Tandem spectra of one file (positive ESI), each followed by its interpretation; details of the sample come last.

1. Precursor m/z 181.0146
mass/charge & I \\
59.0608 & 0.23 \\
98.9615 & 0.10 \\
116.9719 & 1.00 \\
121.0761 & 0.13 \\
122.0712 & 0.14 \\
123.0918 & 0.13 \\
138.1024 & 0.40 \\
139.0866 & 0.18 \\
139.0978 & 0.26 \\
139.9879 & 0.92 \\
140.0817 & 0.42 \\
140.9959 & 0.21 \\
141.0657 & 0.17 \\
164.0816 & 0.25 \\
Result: Probably not a sample metabolite as such: nickel adduct ion, NiC6H9N3+. Retention time: 7.4 min.

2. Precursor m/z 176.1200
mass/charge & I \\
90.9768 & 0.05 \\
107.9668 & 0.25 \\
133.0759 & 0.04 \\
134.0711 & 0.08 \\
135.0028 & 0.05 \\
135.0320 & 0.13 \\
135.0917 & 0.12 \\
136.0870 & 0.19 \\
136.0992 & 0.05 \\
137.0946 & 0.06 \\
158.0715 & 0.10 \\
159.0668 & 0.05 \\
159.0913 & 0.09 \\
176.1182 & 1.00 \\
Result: Ion formula probably C10H14N3+. Retention time: 7.4 min.
Peaks:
  133.0759 C8H9N2+ (C2H5N lost)
  134.0711 C7H8N3+ (C3H6 lost)
  135.0917 C8H11N2+ (C2H3N lost)
  136.0870 C7H10N3+ (C3H4 lost)
  136.0992 C8H12N2+•
  137.0946 C7H11N3+•
  159.0913 C10H11N2+ (NH3 lost)
  176.1182 C10H14N3+ precursor

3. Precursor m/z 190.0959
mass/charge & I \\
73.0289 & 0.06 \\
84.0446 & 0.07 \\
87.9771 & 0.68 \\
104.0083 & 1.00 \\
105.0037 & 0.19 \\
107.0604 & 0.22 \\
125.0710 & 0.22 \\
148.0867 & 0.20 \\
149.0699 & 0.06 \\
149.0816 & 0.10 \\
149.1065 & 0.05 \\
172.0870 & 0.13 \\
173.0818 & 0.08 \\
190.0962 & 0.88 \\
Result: By mass alone: 148.0867 C8H10N3+, 107.0604 C6H7N2+, 84.0446 C4H6NO+. No formula scored well. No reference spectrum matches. Retention time: 7.4 min.

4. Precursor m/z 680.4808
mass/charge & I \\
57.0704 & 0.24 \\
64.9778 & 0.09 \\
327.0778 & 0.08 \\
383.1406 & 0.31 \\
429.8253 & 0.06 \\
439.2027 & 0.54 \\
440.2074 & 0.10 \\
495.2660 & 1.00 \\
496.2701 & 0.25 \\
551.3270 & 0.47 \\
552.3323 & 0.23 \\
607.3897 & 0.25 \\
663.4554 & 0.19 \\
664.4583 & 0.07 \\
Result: Likely Tris(2,4-di-tert-butylphenyl)phosphate, CC(C)(C)c1ccc(OP(=O)(Oc2ccc(C(C)(C)C)cc2C(C)(C)C)Oc2ccc(C(C)(C)C)cc2C(C)(C)C)c(C(C)(C)C)c1 (C42H63O4P, [M+NH4]+). Class: Organic phosphoric acids and derivatives. Retention time: 7.4 min.
Peaks:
  57.0704 C4H9+ (piece *C(C)(C)C)
  327.0778 C18H16O4P+
  383.1406 C22H24O4P+
  439.2027 C26H32O4P+
  495.2660 C30H40O4P+ (C12H27N lost)
  551.3270 C34H48O4P+ (C8H19N lost)
  607.3897 C38H56O4P+ (C4H11N lost)
  663.4554 C42H64O4P+ (NH3 lost)
Chance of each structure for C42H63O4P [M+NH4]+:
  0.85 Tris(2,4-di-tert-butylphenyl)phosphate, CC(C)(C)c1ccc(OP(=O)(Oc2ccc(C(C)(C)C)cc2C(C)(C)C)Oc2ccc(C(C)(C)C)cc2C(C)(C)C)c(C(C)(C)C)c1
  0.15 none of these

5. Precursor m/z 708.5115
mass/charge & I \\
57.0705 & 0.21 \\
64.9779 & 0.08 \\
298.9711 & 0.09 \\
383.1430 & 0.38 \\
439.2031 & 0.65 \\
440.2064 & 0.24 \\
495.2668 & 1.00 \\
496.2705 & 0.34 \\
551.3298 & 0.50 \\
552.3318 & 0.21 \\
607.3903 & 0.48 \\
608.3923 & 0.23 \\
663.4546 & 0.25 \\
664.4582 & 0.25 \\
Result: Precursor loses C2H7N to 663.4546. By mass alone: 57.0705 C4H9+. Candidate ion formulas, none certain: C37H76NO7P2+, score 0.13. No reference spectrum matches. Retention time: 7.4 min.

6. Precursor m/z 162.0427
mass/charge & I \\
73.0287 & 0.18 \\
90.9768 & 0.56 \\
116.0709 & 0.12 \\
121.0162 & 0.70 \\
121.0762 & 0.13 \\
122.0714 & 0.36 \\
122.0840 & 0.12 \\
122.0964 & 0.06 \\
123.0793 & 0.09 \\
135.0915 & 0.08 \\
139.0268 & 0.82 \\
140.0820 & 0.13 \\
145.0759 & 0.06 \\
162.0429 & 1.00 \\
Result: No formula scored well. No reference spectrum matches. Retention time: 7.5 min.

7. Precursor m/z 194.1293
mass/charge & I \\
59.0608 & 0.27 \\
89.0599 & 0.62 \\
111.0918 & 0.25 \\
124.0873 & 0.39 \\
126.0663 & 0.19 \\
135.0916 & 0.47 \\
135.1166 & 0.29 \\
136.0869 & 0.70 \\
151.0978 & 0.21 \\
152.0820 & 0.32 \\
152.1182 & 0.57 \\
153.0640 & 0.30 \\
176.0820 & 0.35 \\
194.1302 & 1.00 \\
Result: Ion formula probably C10H16N3O+. This ion alone may not settle the call. Retention time: 7.5 min.
Peaks:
  59.0608 C2H7N2+ (C8H9NO lost)
  111.0918 C6H11N2+ (C4H5NO lost)
  124.0873 C6H10N3+ (C4H6O lost)
  126.0663 C5H8N3O+ (C5H8 lost)
  135.0916 C8H11N2+ (C2H5NO lost)
  136.0869 C7H10N3+ (C3H6O lost)
  152.0820 C7H10N3O+ (C3H6 lost)
  152.1182 C8H14N3+ (C2H2O lost)
  194.1302 C10H16N3O+ precursor

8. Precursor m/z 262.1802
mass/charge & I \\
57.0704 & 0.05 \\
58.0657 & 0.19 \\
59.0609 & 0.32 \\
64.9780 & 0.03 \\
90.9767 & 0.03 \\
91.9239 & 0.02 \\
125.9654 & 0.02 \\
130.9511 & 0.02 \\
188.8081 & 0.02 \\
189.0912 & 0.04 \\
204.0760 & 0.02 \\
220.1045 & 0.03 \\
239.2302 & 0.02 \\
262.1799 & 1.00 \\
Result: The ion is C16H24NO2+. This scan alone may not settle the call. Retention time: 7.5 min.

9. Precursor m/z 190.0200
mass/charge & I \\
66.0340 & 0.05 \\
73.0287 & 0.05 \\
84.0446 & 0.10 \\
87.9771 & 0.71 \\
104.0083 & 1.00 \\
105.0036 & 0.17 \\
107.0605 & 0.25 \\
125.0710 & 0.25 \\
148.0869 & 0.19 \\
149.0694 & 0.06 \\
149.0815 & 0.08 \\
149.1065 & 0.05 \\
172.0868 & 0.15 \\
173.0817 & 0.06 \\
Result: No formula scored well. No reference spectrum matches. Retention time: 7.5 min.

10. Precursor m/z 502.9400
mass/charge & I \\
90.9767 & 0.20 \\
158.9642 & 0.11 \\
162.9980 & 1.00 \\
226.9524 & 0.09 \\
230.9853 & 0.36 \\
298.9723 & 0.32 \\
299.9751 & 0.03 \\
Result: Reads as inorganic or metal-containing ion. Retention time: 7.5 min.

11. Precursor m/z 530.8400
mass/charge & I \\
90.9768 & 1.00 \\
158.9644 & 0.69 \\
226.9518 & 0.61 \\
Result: Probably not a sample metabolite as such: salt cluster ion, C5H9O12Cl2Na7K+. Retention time: 7.6 min.

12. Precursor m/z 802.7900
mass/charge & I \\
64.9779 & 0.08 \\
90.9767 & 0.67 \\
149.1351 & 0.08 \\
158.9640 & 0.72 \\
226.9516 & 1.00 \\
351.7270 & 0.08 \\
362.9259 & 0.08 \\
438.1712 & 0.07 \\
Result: Probably not a sample metabolite as such: salt cluster ion, C9H13O20Cl2Na11K+. Retention time: 7.6 min.

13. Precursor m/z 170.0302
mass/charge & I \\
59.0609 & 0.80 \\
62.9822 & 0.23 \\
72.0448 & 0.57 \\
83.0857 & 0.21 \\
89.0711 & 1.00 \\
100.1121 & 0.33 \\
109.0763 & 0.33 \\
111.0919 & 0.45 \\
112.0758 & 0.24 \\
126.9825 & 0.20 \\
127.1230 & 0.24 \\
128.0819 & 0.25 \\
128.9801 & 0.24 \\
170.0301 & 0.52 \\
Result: No formula scored well. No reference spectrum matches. Retention time: 7.6 min.

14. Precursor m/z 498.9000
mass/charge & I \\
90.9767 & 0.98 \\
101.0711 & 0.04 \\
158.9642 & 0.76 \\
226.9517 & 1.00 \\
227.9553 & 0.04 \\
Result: Probably not a sample metabolite as such: salt cluster ion, C7H3O10F6Na6+. Retention time: 7.6 min.

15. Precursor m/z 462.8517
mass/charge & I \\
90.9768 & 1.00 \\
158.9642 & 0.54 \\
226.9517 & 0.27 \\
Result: Probably not a sample metabolite as such: salt cluster ion, C4H8O10Cl2Na6K+. Retention time: 7.6 min.

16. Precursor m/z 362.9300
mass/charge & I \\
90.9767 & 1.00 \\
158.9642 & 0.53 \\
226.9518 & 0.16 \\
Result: Probably not a sample metabolite as such: salt cluster ion, C2H9O10SNa6+. Retention time: 7.6 min.

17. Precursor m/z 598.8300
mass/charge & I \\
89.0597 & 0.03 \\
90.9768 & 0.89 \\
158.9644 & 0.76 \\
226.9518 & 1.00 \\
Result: Reads as inorganic or metal-containing ion. Retention time: 7.6 min.

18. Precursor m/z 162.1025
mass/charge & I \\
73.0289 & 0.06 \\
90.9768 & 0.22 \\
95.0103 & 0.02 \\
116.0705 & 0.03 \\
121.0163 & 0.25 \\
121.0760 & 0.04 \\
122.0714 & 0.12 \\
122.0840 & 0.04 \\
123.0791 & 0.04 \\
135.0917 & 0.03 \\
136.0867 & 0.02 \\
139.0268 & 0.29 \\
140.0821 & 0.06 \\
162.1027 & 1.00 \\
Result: The ion is C9H12N3+. This scan alone may not settle the call. Retention time: 7.6 min.

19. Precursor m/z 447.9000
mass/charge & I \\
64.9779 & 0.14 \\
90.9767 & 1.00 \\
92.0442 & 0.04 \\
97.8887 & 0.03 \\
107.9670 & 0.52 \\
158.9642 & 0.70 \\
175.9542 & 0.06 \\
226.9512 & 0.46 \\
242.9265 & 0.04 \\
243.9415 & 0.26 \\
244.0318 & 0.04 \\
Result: Reads as inorganic or metal-containing ion. Retention time: 7.6 min.

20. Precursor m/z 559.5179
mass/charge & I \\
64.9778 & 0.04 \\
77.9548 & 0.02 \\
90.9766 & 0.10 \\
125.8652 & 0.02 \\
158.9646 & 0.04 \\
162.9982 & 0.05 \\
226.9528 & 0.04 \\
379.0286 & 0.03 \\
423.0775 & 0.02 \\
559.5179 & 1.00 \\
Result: Reads as inorganic or metal-containing ion. Retention time: 7.6 min.

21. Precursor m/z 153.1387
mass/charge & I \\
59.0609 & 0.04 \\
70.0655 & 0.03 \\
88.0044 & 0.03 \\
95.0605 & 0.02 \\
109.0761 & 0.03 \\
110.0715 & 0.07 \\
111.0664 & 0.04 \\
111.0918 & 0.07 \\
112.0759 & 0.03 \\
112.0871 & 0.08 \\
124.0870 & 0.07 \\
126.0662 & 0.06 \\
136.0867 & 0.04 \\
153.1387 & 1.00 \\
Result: The ion is C9H17N2+. This scan alone may not settle the call. Retention time: 7.6 min.

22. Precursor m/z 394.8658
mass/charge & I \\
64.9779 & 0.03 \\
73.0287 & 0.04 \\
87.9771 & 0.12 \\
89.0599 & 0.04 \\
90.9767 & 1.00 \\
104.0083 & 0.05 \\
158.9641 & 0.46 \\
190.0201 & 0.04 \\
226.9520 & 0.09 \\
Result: Reads as inorganic or metal-containing ion. Retention time: 7.6 min.

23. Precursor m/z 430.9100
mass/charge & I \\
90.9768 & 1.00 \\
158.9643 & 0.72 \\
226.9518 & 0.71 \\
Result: Reads as inorganic or metal-containing ion. Retention time: 7.6 min.

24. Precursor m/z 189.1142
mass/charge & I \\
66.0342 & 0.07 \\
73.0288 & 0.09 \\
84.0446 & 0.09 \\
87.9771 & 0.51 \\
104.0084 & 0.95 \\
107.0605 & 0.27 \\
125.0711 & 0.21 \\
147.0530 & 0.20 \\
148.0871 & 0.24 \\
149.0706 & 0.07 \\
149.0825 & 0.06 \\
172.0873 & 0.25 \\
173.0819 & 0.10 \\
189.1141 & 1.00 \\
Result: Ion formula probably C10H13N4+. Retention time: 7.7 min.

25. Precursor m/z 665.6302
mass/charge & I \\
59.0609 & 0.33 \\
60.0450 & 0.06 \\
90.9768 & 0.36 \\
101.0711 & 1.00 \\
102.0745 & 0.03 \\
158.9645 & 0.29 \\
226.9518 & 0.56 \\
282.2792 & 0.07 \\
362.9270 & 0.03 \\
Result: By mass alone: 101.0711 C4H9N2O+, 60.0450 C2H6NO+, 59.0609 C2H7N2+. No formula scored well. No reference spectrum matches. Retention time: 7.7 min.

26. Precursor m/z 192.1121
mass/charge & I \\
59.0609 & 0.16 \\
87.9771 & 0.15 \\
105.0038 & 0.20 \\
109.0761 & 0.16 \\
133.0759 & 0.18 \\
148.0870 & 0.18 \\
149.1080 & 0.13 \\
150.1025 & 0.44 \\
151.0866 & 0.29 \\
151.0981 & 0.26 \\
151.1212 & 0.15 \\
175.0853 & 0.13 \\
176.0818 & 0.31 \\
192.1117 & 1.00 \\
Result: Precursor loses NH3 to 175.0853, C2H2O to 150.1025. Candidate ion formulas, none certain: C10H14N3O+, score 0.74. Top candidate: [M+H]+ of C10H13N3O. If C10H14N3O+: assigned ions: 176.0818 C9H10N3O+, 151.0866 C8H11N2O+, 150.1025 C8H12N3+, 149.1080 C9H13N2+, 148.0870 C8H10N3+, 133.0759 C8H9N2+, 109.0761 C6H9N2+, 59.0609 C2H7N2+. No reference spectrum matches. Retention time: 7.7 min.

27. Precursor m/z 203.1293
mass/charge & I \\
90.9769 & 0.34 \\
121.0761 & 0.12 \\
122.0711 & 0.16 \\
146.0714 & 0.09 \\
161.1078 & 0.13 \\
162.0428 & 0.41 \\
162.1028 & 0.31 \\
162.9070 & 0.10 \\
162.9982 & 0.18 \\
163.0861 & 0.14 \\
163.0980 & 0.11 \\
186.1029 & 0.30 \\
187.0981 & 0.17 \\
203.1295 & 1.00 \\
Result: Ion formula probably C11H15N4+. This scan alone may not settle the call. Retention time: 7.7 min.
Peaks:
  121.0761 C7H9N2+ (C4H6N2 lost)
  122.0711 C6H8N3+ (C5H7N lost)
  146.0714 C8H8N3+ (C3H7N lost)
  161.1078 C10H13N2+ (CH2N2 lost)
  162.1028 C9H12N3+ (C2H3N lost)
  163.0980 C8H11N4+ (C3H4 lost)
  186.1029 C11H12N3+ (NH3 lost)
  187.0981 C10H11N4+ (CH4 lost)
  203.1295 C11H15N4+ precursor

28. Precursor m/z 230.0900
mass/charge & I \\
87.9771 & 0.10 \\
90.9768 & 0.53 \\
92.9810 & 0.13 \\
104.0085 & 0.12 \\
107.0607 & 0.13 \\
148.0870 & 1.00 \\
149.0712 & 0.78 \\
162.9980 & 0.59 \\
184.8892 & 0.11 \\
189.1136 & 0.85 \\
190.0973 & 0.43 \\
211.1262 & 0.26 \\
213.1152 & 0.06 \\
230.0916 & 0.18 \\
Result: Ion formula probably C10H13N3NaO2+. This ion alone may not settle the call. Retention time: 7.7 min.

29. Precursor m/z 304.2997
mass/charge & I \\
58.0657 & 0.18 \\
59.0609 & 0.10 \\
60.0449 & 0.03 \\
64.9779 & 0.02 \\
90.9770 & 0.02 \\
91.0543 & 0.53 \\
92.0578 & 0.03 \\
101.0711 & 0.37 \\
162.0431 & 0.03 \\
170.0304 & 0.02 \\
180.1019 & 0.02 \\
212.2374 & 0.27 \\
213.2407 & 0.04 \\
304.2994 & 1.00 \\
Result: [M]+ of C21H38N; a weak lead is Benzododecinium, CCCCCCCCCCCC[N+](C)(C)Cc1ccccc1 or something close to it. Class: Benzene and substituted derivatives. Retention time: 7.7 min.
Peaks:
  58.0657 C3H8N+
  91.0543 C7H7+
  212.2374 C14H30N+ (C7H8 lost)
  304.2994 C21H38N+ precursor
Chance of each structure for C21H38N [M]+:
  0.55 Benzododecinium, CCCCCCCCCCCC[N+](C)(C)Cc1ccccc1
  0.45 none of these

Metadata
Sample origin: Rattus norvegicus
Mass spectrometer: Q Exactive
Material: feces
Study: ONR RatStudy
Keywords: Sleep Deprivation
